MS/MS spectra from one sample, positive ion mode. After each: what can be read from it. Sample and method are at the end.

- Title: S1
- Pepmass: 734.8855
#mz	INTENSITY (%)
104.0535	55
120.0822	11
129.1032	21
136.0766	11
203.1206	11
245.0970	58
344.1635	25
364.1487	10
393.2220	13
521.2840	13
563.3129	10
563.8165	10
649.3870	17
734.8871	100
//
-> Low-mass fragments fit 129.1032 C6H13N2O+, 120.0822 C8H10N+. Possible markers: 120.0822 (phenylalanine immonium). Retention time: 266 s.

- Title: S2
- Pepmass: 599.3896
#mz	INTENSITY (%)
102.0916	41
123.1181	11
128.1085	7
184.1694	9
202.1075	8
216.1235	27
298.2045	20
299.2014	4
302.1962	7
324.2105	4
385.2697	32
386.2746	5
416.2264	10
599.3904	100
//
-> Low-mass fragments fit 128.1085 C7H14NO+, 123.1181 C9H15+. Retention time: 178 s.

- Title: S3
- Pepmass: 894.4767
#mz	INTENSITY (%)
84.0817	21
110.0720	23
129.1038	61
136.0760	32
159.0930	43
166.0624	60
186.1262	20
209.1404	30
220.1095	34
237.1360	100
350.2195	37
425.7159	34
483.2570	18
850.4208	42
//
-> Low-mass fragments fit 129.1038 C6H13N2O+, 84.0817 C5H10N+. Possible markers: 84.0817 (lysine or pipecolate immonium). Retention time: 258 s.

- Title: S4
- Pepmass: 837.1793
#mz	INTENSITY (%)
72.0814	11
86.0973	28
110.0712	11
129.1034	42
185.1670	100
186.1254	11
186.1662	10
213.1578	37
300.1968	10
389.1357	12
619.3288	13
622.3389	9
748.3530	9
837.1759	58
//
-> Low-mass fragments fit 129.1034 C6H13N2O+, 110.0712 C5H8N3+, 86.0973 C5H12N+, 72.0814 C4H10N+. Possible markers: 86.0973 (leucine or isoleucine immonium). Retention time: 206 s.

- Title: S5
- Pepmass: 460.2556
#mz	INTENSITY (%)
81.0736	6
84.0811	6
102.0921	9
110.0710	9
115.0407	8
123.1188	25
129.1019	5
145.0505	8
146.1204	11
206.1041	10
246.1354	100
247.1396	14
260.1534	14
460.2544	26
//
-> Low-mass fragments fit 110.0710 C5H8N3+, 102.0921 C5H12NO+, 84.0811 C5H10N+. Retention time: 196 s.

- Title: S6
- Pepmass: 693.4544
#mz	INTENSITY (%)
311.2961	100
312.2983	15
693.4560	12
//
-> Ion formula probably C37H66NaO10+. Retention time: 538 s.
Assigned peaks: 693.4560 C37H66NaO10+ (precursor) | 311.2961 C20H39O2+

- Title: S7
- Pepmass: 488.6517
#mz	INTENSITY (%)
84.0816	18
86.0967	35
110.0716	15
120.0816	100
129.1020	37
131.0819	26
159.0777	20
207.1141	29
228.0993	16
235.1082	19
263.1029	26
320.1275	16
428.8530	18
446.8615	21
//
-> Low-mass fragments fit 131.0819 C5H11N2O2+, 120.0816 C8H10N+, 110.0716 C5H8N3+, 86.0967 C5H12N+, 84.0816 C5H10N+. Possible markers: 120.0816 (phenylalanine immonium), 110.0716 (histidine immonium), 86.0967 (leucine or isoleucine immonium). Retention time: 205 s.

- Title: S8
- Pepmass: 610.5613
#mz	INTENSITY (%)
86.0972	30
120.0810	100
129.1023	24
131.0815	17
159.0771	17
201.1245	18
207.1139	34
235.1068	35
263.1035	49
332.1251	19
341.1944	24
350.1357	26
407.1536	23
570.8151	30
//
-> Low-mass fragments fit 159.0771 C6H11N2O3+, 131.0815 C5H11N2O2+, 120.0810 C8H10N+, 86.0972 C5H12N+. Possible markers: 120.0810 (phenylalanine immonium), 86.0972 (leucine or isoleucine immonium). Retention time: 204 s.

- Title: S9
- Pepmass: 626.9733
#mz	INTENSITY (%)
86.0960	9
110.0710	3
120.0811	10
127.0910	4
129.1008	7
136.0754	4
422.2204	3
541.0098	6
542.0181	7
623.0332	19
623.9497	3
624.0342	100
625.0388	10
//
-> Low-mass fragments fit 120.0811 C8H10N+, 86.0960 C5H12N+. Retention time: 229 s.

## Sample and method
Organism or sample type: Mus musculus
MS platform: impact
Preparation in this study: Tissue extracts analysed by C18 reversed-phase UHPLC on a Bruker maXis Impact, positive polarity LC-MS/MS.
Method: C18 RP-UHPLC positive maXis Impact
Treatment: GBS colonization
Material: cervix
Repository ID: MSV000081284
